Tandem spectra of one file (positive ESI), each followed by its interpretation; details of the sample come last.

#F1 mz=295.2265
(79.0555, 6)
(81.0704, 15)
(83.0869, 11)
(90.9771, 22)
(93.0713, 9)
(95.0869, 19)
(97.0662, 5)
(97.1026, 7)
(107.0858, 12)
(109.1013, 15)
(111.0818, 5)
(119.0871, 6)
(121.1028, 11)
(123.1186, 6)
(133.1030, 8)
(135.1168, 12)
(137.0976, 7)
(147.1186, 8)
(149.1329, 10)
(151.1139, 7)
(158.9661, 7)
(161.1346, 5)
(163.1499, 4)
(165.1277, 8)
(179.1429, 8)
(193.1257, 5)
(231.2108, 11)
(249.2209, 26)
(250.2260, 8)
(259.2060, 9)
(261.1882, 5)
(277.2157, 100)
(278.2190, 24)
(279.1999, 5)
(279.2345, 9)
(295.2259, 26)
The ion is C18H31O3+. This scan alone may not settle the call. Retention 307 s.

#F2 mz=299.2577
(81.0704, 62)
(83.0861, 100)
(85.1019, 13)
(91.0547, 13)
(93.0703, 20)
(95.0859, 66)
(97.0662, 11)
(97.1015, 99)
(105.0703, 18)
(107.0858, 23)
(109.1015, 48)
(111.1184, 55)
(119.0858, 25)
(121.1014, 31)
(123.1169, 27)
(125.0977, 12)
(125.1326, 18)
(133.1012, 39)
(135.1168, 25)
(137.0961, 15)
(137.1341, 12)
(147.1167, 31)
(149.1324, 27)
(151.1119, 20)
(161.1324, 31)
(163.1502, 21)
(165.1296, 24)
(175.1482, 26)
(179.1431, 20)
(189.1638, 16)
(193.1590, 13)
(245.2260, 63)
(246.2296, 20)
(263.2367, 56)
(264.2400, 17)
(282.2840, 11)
Likely formula C18H34O3 ([M+H]+, ion C18H35O3+). Retention 307 s.
Annotated peaks: m/z 81.0704 C6H9+; m/z 83.0861 C6H11+; m/z 85.1019 C6H13+; m/z 91.0547 C7H7+; m/z 93.0703 C7H9+; m/z 95.0859 C7H11+; m/z 97.1015 C7H13+; m/z 105.0703 C8H9+; m/z 107.0858 C8H11+; m/z 109.1015 C8H13+; m/z 119.0858 C9H11+; m/z 121.1014 C9H13+; m/z 123.1169 C9H15+; m/z 125.1326 C9H17+; m/z 133.1012 C10H13+; m/z 135.1168 C10H15+; m/z 137.0961 C9H13O+; m/z 147.1167 C11H15+; m/z 149.1324 C11H17+; m/z 151.1119 C10H15O+; m/z 161.1324 C12H17+
Candidates for C18H34O3 [M+H]+, with the chance of each: FA 18:1+1O, CCCCCCCCC1OC1CCCCCCCC(=O)O (0.31); 10-Oxooctadecanoic acid, CCCCCCCCC(=O)CCCCCCCCC(=O)O (0.05); 12-Oxooctadecanoic acid, CCCCCCC(=O)CCCCCCCCCCC(=O)O (0.04); not listed (0.60)

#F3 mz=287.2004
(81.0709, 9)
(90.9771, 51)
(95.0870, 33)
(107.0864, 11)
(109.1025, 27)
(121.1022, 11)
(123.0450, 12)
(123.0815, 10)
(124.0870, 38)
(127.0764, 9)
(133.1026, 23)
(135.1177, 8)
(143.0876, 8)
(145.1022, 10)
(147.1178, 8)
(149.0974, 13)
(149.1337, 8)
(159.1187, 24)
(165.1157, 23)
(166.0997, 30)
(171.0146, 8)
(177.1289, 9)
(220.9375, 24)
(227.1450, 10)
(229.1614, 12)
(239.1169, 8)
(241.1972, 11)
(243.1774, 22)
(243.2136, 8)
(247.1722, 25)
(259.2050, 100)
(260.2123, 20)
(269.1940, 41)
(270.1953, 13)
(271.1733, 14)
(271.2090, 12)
Small ions: 147.1178 C11H15+, 145.1022 C11H13+, 135.1177 C10H15+, 127.0764 C7H11O2+, 124.0870 C6H10N3+, 123.0450 C7H7O2+, 121.1022 C9H13+, 107.0864 C8H11+. Retention 303 s.

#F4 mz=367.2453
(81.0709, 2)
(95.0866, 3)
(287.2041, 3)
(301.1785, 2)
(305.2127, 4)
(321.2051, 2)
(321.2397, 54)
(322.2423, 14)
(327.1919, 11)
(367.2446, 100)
Best ion formula, uncertain: C19H36NaO5+. Retention 306 s.

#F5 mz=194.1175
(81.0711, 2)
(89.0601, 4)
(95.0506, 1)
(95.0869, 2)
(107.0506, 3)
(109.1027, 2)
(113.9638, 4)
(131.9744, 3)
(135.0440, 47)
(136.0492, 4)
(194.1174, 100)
The ion is C11H16NO2+. This scan alone may not settle the call. Retention 308 s.
Annotated peaks: m/z 135.0440 C8H7O2+; m/z 194.1174 precursor

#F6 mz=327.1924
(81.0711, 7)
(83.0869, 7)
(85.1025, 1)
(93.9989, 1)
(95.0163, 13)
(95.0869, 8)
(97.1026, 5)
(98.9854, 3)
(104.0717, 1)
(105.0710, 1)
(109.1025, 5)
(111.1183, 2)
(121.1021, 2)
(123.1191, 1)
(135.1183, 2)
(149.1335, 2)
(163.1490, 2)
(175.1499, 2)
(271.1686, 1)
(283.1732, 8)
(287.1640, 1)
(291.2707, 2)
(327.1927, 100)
The ion is C19H28NaO3+. This ion alone may not settle the call. Retention 305 s.

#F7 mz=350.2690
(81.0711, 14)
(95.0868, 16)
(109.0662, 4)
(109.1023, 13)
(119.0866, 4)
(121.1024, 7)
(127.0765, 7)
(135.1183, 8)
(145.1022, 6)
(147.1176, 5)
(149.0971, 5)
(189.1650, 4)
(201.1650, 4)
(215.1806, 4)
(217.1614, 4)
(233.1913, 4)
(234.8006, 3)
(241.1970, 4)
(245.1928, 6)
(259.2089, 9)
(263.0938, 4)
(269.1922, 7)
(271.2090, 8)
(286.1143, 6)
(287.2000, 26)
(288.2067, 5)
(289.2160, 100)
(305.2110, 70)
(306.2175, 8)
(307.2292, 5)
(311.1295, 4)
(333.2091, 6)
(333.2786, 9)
Best ion formula, uncertain: C21H36NO3+. Retention 307 s.
Annotated peaks: m/z 81.0711 C6H9+; m/z 109.1023 C8H13+; m/z 121.1024 C9H13+; m/z 127.0765 C7H11O2+; m/z 145.1022 C11H13+; m/z 147.1176 C11H15+; m/z 149.0971 C10H13O+; m/z 215.1806 C16H23+; m/z 233.1913 C16H25O+; m/z 289.2160 C19H29O2+; m/z 305.2110 C19H29O3+

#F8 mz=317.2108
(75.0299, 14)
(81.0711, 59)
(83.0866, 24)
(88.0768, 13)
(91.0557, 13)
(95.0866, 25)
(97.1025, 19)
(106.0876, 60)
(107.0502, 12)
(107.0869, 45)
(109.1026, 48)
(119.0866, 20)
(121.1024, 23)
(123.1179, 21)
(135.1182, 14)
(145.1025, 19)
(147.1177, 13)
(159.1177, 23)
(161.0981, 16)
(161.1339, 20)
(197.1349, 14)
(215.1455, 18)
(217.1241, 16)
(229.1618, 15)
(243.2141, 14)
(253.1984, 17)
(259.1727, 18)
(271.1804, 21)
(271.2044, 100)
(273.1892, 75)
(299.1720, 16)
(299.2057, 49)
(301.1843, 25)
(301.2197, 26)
Small ions: 159.1177 C12H15+, 147.1177 C11H15+, 123.1179 C9H15+. Retention 305 s.

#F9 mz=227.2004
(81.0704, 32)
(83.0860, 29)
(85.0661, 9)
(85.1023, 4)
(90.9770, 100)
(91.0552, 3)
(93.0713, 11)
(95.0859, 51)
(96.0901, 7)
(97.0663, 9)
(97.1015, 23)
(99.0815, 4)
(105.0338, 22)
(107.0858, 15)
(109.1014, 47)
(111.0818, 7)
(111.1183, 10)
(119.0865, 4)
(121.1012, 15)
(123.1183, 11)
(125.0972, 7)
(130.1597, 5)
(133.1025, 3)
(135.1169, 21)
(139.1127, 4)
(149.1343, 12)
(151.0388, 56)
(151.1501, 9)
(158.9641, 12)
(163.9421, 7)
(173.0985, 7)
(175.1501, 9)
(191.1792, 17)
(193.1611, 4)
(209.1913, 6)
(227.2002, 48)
Likely formula C14H26O2 ([M+H]+, ion C14H27O2+). Retention 304 s.

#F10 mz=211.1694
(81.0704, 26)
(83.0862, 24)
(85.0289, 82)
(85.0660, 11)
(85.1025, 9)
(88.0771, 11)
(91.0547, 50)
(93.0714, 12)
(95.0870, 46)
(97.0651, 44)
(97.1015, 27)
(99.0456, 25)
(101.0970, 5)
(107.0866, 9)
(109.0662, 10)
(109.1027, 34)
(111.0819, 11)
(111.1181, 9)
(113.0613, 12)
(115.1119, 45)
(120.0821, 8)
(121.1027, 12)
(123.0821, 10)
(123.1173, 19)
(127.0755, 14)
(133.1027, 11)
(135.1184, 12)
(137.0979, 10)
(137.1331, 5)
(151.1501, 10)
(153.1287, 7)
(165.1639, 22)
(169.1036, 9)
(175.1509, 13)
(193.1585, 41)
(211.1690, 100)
Likely formula C13H22O2 ([M+H]+, ion C13H23O2+). Retention 306 s.
Annotated peaks: m/z 81.0704 C6H9+; m/z 83.0862 C6H11+; m/z 85.0289 C4H5O2+; m/z 85.0660 C5H9O+; m/z 91.0547 C7H7+; m/z 97.0651 C6H9O+; m/z 97.1015 C7H13+; m/z 101.0970 C6H13O+; m/z 107.0866 C8H11+; m/z 111.1181 C8H15+; m/z 115.1119 C7H15O+; m/z 123.1173 C9H15+; m/z 127.0755 C7H11O2+; m/z 137.1331 C10H17+; m/z 153.1287 C10H17O+; m/z 165.1639 C12H21+; m/z 193.1585 C13H21O+; m/z 211.1690 precursor

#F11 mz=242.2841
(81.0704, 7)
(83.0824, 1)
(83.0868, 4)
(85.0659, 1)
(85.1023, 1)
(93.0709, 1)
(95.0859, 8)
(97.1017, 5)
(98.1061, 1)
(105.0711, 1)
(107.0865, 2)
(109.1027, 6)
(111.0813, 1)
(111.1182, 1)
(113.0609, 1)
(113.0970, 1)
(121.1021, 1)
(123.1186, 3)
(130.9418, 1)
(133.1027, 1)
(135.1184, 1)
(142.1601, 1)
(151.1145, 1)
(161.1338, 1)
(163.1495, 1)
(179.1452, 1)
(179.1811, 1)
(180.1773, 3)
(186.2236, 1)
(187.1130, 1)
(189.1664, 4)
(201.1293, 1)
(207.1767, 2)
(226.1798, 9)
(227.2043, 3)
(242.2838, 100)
Best ion formula, uncertain: C16H36N+. Retention 303 s.

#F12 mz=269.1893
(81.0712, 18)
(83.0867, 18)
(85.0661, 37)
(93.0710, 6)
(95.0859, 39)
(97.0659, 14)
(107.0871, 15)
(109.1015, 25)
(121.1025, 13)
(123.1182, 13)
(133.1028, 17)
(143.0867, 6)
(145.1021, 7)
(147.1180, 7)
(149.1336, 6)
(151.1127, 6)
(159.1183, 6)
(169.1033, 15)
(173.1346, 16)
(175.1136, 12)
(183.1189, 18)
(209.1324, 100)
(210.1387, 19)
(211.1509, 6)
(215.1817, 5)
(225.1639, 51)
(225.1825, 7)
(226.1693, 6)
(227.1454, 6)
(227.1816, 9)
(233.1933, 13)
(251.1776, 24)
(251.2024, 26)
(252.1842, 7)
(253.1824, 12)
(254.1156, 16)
Formula candidates: C19H25O+ (score 0.57, explains 30%). Assuming C19H25O+: fragments: 225.1639 C17H21+, 209.1324 C16H17+, 159.1183 C12H15+, 151.1127 C10H15O+, 149.1336 C11H17+, 147.1180 C11H15+, 145.1021 C11H13+, 143.0867 C11H11+, 123.1182 C9H15+, 121.1025 C9H13+, 109.1015 C8H13+, 97.0659 C6H9O+, 95.0859 C7H11+, 93.0710 C7H9+, 83.0867 C6H11+. Retention 310 s.

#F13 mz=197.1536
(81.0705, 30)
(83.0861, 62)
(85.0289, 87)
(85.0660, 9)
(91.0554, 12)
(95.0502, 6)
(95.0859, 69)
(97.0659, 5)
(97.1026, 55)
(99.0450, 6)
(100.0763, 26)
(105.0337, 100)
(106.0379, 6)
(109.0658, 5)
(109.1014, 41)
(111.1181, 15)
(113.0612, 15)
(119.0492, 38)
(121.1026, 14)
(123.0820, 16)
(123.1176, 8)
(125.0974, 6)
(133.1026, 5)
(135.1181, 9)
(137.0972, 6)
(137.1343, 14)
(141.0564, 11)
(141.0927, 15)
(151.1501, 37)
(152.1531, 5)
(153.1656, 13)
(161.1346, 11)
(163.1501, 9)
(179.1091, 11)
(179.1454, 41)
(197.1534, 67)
The ion is C12H21O2+. Retention 303 s.

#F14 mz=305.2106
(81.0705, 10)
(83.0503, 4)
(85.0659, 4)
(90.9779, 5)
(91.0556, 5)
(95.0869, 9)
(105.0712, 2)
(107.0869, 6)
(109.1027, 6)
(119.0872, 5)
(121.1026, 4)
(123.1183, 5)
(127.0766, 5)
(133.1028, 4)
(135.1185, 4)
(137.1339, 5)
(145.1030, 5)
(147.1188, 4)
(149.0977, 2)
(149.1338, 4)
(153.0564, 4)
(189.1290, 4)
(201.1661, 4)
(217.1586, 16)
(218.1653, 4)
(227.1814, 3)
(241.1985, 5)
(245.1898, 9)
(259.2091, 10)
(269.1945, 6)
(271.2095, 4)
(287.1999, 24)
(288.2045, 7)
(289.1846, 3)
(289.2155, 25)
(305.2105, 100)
The ion is C19H29O3+. Retention 308 s.

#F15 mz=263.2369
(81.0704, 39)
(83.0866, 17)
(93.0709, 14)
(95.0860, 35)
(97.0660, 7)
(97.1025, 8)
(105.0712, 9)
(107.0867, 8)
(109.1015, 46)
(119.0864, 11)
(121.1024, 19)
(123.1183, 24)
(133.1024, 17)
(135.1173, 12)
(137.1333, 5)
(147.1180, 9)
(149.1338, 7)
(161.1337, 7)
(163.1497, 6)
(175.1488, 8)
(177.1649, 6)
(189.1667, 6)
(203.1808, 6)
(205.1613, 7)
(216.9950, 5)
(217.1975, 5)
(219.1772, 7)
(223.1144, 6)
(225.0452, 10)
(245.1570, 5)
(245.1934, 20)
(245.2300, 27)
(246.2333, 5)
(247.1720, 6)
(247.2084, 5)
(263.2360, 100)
Small ions: 161.1337 C12H17+, 147.1180 C11H15+, 137.1333 C10H17+, 135.1173 C10H15+, 119.0864 C9H11+, 109.1015 C8H13+, 95.0860 C7H11+, 81.0704 C6H9+. Retention 304 s.

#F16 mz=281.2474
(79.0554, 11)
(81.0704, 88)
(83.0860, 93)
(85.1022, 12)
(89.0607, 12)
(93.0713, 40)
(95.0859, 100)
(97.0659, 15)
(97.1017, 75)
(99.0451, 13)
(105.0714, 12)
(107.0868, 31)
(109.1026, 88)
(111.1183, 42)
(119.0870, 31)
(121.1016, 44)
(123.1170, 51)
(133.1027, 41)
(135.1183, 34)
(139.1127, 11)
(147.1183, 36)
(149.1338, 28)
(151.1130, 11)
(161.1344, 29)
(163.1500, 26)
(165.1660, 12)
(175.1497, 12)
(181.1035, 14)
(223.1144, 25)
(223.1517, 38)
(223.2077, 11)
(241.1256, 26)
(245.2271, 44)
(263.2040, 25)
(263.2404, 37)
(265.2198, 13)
The ion is C18H33O2+. This scan alone may not settle the call. Retention 304 s.
Annotated peaks: m/z 79.0554 C6H7+; m/z 81.0704 C6H9+; m/z 83.0860 C6H11+; m/z 85.1022 C6H13+; m/z 95.0859 C7H11+; m/z 97.0659 C6H9O+; m/z 97.1017 C7H13+; m/z 99.0451 C5H7O2+; m/z 107.0868 C8H11+; m/z 121.1016 C9H13+; m/z 123.1170 C9H15+; m/z 135.1183 C10H15+; m/z 139.1127 C9H15O+; m/z 147.1183 C11H15+; m/z 149.1338 C11H17+; m/z 151.1130 C10H15O+; m/z 245.2271 C18H29+

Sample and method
Listed for the study as a whole: Homo sapiens, environmental samples
MS platform: Orbitrap (Q-Exactive)
Study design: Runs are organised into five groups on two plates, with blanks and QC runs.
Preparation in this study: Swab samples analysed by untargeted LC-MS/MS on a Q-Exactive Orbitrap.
Material: swab
